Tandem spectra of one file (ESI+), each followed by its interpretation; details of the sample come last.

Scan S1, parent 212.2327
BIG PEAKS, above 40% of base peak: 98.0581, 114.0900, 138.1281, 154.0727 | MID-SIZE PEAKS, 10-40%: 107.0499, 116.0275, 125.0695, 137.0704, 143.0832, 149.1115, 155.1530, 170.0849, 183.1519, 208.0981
Unassigned. RT = 624 s

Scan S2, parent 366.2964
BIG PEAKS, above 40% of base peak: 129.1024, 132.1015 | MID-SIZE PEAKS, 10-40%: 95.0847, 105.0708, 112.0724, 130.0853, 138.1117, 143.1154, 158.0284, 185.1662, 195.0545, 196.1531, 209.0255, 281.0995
Ion formula probably C22H40NO3+. Much of the strong signal is not assigned to this ion. RT = 682 s

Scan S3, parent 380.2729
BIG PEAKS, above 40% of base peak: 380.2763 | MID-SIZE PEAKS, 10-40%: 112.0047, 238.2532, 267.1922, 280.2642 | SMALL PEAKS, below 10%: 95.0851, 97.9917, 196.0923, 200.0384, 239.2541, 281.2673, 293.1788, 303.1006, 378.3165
Ion formula probably C20H39NNaO4+. This ion alone may not settle the call. RT = 663 s

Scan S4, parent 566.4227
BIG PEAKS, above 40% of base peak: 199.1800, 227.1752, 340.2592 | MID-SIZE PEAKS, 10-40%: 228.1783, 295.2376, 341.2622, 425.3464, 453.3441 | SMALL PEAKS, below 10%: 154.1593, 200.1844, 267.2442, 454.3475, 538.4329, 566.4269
Tentatively Viscumamide, CCC(C)C1NC(=O)C(CC(C)C)NC(=O)C(C(C)CC)NC(=O)C(CC(C)C)NC(=O)C(CC(C)C)NC1=O or a related isomer (C30H55N5O5, [M+H]+). RT = 635 s.
Peak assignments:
154.1593: C10H20N+
199.1800: C11H23N2O+
227.1752: C12H23N2O2+
267.2442: C16H31N2O+
340.2592: C18H34N3O3+
538.4329: C29H56N5O4+ loss of CO
566.4269: C30H56N5O5+ precursor
Ranked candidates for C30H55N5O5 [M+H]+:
CC(C)CC1NC(=O)C(CC(C)C)NC(=O)C(CC(C)C)NC(=O)C(CC(C)C)NC(=O)C(CC(C)C)NC1=O (19%)
Viscumamide, CCC(C)C1NC(=O)C(CC(C)C)NC(=O)C(C(C)CC)NC(=O)C(CC(C)C)NC(=O)C(CC(C)C)NC1=O (13%)
Clavatustide C, CCC(C)C1NC(=O)C(CC(C)C)NC(=O)C(CC(C)C)NC(=O)C(CC(C)C)NC(=O)C(C(C)CC)NC1=O (7%)
Cyclo-(L-Ile-Leu-Leu-Leu-Leu), CCC(C)C1NC(=O)C(CC(C)C)NC(=O)C(CC(C)C)NC(=O)C(CC(C)C)NC(=O)C(CC(C)C)NC1=O (7%)
something else (54%)

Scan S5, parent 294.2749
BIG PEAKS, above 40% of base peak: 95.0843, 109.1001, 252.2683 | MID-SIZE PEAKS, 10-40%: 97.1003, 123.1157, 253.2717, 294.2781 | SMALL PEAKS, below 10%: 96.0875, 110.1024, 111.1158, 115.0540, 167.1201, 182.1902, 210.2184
Ion formula probably C19H36NO+. This ion alone may not settle the call. RT = 689 s.
Peak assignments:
95.0843: C7H11+
97.1003: C7H13+
109.1001: C8H13+
111.1158: C8H15+
123.1157: C9H15+
182.1902: C12H24N+
210.2184: C14H28N+ loss of C5H8O
252.2683: C17H34N+ loss of C2H2O
294.2781: C19H36NO+ precursor

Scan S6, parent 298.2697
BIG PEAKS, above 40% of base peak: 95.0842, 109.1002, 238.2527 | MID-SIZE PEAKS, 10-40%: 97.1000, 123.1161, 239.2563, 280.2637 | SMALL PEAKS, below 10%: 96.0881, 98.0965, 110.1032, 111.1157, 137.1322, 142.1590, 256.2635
Ion C18H36NO2+, likely [M+H]+ of C18H35NO2; structure open. RT = 661 s.
Peak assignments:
95.0842: C7H11+
97.1000: C7H13+
109.1002: C8H13+
123.1161: C9H15+
238.2527: C16H32N+ loss of C2H4O2
280.2637: C18H34NO+ loss of H2O
Ranked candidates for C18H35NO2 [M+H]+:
CC(=O)NCCCCCCCC=CCCCCCCCO (in silico) (12%)
C=CCCCCCCCCCCCC(O)C(C)NC(C)=O (in silico) (3%)
something else (85%)

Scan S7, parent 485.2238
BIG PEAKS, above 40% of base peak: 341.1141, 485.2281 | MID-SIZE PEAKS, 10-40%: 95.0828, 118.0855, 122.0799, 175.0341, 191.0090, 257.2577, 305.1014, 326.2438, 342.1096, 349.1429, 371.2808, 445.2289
Ion C22H39NaO8P+, likely [M+Na]+ of C22H39O8P; structure open. This scan alone may not settle the call. RT = 627 s.
Peak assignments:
341.1141: C14H23NaO6P+
371.2808: C21H39O5+
485.2281: C22H39NaO8P+ precursor
Ranked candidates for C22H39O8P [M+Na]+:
CCCCOCCOCCOP(=O)(OCCOCCOCCCC)Oc1ccccc1 (in silico) (17%)
something else (83%)

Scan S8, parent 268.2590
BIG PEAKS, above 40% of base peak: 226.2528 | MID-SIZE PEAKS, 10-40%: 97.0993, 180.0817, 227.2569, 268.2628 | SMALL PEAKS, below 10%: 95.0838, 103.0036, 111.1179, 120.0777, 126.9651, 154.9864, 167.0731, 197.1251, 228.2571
Ion formula C17H34NO+; adduct and structure open. This scan alone may not settle the call. RT = 673 s.
Peak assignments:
95.0838: C7H11+
97.0993: C7H13+
111.1179: C8H15+
226.2528: C15H32N+ loss of C2H2O
268.2628: C17H34NO+ precursor
Ranked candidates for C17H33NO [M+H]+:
CCCCC=CCCCCCCCCCNC(C)=O (in silico) (13%)
something else (87%)

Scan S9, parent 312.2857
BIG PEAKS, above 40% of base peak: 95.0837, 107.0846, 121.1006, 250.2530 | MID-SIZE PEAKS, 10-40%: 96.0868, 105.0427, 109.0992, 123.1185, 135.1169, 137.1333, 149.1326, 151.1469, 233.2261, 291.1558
Ion formula probably C19H38NO2+. RT = 659 s.
Peak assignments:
95.0837: C7H11+
107.0846: C8H11+
109.0992: C8H13+
121.1006: C9H13+
135.1169: C10H15+
137.1333: C10H17+
149.1326: C11H17+
151.1469: C11H19+
233.2261: C17H29+ loss of C2H9NO2
250.2530: C17H32N+ loss of C2H6O2

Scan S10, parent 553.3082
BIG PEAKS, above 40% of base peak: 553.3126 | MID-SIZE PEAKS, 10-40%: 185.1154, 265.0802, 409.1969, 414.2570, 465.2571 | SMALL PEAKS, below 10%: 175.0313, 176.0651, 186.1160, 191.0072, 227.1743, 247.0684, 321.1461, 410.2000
[M+Na]+ of C24H51O10P; best candidate, uncertain: tris[2-(2-butoxyethoxy)ethyl] phosphate, CCCCOCCOCCOP(=O)(OCCOCCOCCCC)OCCOCCOCCCC. RT = 641 s.
Peak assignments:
409.1969: C16H35NaO8P+
553.3126: C24H51NaO10P+ precursor
Ranked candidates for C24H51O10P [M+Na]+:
tris[2-(2-butoxyethoxy)ethyl] phosphate, CCCCOCCOCCOP(=O)(OCCOCCOCCCC)OCCOCCOCCCC (68%)
something else (32%)

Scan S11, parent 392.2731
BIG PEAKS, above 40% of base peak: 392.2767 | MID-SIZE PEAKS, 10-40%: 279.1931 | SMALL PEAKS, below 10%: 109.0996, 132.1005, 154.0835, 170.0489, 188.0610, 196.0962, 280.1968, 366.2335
Ion C21H39NNaO4+, likely [M+Na]+ of C21H39NO4; structure open. This ion alone may not settle the call. RT = 643 s.
Peak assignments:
132.1005: C6H14NO2+
196.0962: C10H14NO3+
392.2767: C21H39NNaO4+ precursor

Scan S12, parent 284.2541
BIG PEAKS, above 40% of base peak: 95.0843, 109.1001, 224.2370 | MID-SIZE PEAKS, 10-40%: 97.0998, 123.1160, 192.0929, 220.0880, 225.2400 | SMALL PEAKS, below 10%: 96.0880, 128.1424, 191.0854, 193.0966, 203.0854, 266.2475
Ion formula probably C17H34NO2+. This scan alone may not settle the call. RT = 633 s.
Peak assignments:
95.0843: C7H11+
97.0998: C7H13+
109.1001: C8H13+
123.1160: C9H15+
224.2370: C15H30N+ loss of C2H4O2
266.2475: C17H32NO+ loss of H2O

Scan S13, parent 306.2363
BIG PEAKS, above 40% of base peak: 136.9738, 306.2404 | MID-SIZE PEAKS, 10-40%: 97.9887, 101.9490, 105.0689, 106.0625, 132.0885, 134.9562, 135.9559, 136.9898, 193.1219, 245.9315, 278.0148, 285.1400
Ion formula probably C17H33NNaO2+. This ion alone may not settle the call. Much of the strong signal is not assigned to this ion. RT = 635 s

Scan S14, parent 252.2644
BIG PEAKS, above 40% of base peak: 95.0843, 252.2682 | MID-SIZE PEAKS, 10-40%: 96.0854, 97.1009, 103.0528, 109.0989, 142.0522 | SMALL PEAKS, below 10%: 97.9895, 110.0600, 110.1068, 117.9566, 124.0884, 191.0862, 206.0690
Ion formula probably C17H34N+. May be an in-source fragment. RT = 690 s.
Peak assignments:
95.0843: C7H11+
97.1009: C7H13+
109.0989: C8H13+
252.2682: C17H34N+ precursor

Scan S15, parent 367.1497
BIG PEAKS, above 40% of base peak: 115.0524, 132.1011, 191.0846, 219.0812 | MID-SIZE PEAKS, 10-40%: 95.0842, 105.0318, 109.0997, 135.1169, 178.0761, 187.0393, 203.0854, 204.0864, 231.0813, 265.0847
Ion formula probably C22H23O5+. This scan alone may not settle the call. RT = 630 s.
Peak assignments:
95.0842: C7H11+
105.0318: C7H5O+
109.0997: C8H13+
115.0524: C9H7+
135.1169: C10H15+
187.0393: C11H7O3+
191.0846: C15H11+
203.0854: C16H11+
219.0812: C16H11O+
231.0813: C17H11O+
265.0847: C17H13O3+

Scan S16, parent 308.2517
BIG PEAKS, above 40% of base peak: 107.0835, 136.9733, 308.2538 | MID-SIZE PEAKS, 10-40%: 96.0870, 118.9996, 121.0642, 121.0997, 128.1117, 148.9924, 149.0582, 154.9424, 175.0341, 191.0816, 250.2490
Ion formula C17H35NNaO2+; adduct and structure open. This ion alone may not settle the call. Much of the strong signal is not assigned to this ion. RT = 669 s

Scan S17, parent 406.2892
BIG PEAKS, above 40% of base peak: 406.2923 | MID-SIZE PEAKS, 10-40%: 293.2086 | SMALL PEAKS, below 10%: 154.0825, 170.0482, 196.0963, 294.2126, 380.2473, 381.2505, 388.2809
Ion C22H41NNaO4+, likely [M+Na]+ of C22H41NO4; structure open. Likely class: Carboxylic acids and derivatives. This ion alone may not settle the call. RT = 676 s.
Peak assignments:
154.0825: C6H13NNaO2+
196.0963: C10H14NO3+
388.2809: C22H39NNaO3+ loss of H2O
406.2923: C22H41NNaO4+ precursor

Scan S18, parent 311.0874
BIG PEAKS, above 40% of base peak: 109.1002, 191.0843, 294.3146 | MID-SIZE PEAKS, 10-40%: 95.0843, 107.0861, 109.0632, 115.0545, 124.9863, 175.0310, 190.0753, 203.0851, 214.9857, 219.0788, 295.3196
Fragments with one fitting formula: 107.0861 C8H11+. RT = 630 s

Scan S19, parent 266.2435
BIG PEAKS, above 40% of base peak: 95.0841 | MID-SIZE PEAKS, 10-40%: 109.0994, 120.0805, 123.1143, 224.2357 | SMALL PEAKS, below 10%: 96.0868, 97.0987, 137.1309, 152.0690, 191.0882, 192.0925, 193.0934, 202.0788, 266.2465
Ion formula probably C17H32NO+. This scan alone may not settle the call. RT = 634 s.
Peak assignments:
95.0841: C7H11+
109.0994: C8H13+
120.0805: C8H10N+
123.1143: C9H15+
137.1309: C10H17+
224.2357: C15H30N+ loss of C2H2O
266.2465: C17H32NO+ precursor

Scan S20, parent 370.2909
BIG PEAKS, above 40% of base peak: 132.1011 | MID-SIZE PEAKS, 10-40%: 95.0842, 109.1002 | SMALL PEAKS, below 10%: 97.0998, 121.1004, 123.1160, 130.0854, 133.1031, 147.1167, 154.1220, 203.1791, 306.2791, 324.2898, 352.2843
Ion formula probably C21H40NO4+. Likely class: Carboxylic acids and derivatives. RT = 660 s.
Peak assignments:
95.0842: C7H11+
97.0998: C7H13+
109.1002: C8H13+
121.1004: C9H13+
123.1160: C9H15+
130.0854: C6H12NO2+
132.1011: C6H14NO2+
147.1167: C11H15+
306.2791: C20H36NO+ loss of CH2O2 + H2O

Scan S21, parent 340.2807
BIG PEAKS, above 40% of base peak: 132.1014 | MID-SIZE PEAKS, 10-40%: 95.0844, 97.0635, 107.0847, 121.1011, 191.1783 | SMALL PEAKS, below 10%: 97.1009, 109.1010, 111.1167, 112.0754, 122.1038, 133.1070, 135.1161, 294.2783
Tentatively the lipid FA 14:1 amide of leucine (C20H37NO3, [M+H]+). RT = 656 s.
Peak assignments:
95.0844: C7H11+
97.0635: C6H9O+
97.1009: C7H13+
107.0847: C8H11+
109.1010: C8H13+
111.1167: C8H15+
121.1011: C9H13+
132.1014: C6H14NO2+
135.1161: C10H15+
191.1783: C14H23+

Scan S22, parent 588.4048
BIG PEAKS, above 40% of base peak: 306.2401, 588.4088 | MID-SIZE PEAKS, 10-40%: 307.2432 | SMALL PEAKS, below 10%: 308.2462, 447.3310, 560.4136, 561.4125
Tentatively Viscumamide, CCC(C)C1NC(=O)C(CC(C)C)NC(=O)C(C(C)CC)NC(=O)C(CC(C)C)NC(=O)C(CC(C)C)NC1=O or a related isomer (C30H55N5O5, [M+Na]+). This ion alone may not settle the call. RT = 634 s

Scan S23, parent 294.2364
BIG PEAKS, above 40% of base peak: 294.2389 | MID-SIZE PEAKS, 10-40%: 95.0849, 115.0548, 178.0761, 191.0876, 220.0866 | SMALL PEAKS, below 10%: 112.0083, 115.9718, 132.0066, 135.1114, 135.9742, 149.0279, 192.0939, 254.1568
Ion formula probably C16H33NNaO2+. This ion alone may not settle the call. RT = 623 s

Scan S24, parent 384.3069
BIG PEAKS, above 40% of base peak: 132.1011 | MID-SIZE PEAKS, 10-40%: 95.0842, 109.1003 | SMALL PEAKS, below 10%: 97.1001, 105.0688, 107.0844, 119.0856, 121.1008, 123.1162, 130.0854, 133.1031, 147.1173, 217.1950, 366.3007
Ion formula probably C22H42NO4+. Likely class: Carboxylic acids and derivatives. RT = 676 s.
Peak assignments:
95.0842: C7H11+
109.1003: C8H13+
132.1011: C6H14NO2+

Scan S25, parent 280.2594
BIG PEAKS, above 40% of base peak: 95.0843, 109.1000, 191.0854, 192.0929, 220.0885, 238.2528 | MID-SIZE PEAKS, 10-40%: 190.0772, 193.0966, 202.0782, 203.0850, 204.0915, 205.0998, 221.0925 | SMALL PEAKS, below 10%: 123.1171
Ion formula probably C18H34NO+. This scan alone may not settle the call. Much of the strong signal is not assigned to this ion. RT = 662 s

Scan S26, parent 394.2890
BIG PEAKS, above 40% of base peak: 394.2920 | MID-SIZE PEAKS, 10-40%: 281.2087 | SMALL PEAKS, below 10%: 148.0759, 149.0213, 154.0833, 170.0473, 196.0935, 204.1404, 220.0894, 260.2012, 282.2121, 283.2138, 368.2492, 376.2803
Ion C21H41NNaO4+, likely [M+Na]+ of C21H41NO4; structure open. Likely class: Carboxylic acids and derivatives. RT = 684 s.
Peak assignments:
148.0759: C9H10NO+
154.0833: C6H13NNaO2+
376.2803: C21H39NNaO3+ loss of H2O
394.2920: C21H41NNaO4+ precursor
Ranked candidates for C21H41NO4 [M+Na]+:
CCCCCCCCCCCCC(O)CC(=O)NC(CC(C)C)C(=O)O (in silico) (16%)
CCCCCCCCCCCCC(O)CC(=O)NC(C(=O)O)C(C)CC (in silico) (3%)
something else (81%)

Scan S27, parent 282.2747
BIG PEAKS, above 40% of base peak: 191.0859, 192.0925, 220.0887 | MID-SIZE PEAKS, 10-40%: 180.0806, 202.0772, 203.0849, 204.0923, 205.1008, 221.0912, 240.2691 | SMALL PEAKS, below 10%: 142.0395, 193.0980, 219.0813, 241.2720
Ion formula probably C18H36NO+. This scan alone may not settle the call. Much of the strong signal is not assigned to this ion. RT = 699 s

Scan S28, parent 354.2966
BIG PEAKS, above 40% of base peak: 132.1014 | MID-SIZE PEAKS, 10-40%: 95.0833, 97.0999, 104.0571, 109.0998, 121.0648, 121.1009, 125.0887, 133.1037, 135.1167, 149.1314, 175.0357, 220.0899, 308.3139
Ion formula probably C21H40NO3+. RT = 685 s.
Peak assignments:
95.0833: C7H11+
97.0999: C7H13+
109.0998: C8H13+
121.0648: C8H9O+
121.1009: C9H13+
132.1014: C6H14NO2+
135.1167: C10H15+
149.1314: C11H17+

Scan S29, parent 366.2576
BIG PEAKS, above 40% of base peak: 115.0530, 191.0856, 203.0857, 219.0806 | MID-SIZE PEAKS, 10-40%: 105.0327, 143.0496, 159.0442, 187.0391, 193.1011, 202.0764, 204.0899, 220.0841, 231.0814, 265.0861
Ion formula probably C19H37NNaO4+. This ion alone may not settle the call. RT = 624 s

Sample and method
Sample origin: Photorhabdus or Xenorhabdus
Mass spectrometer: impact
Preparation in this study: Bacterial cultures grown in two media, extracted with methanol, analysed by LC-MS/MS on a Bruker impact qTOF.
Extract: methanol
Material: bacterial culture extract
Method: Bruker impact qTOF LC-MS/MS
Study: PhotoXeno Thai screen
Tags: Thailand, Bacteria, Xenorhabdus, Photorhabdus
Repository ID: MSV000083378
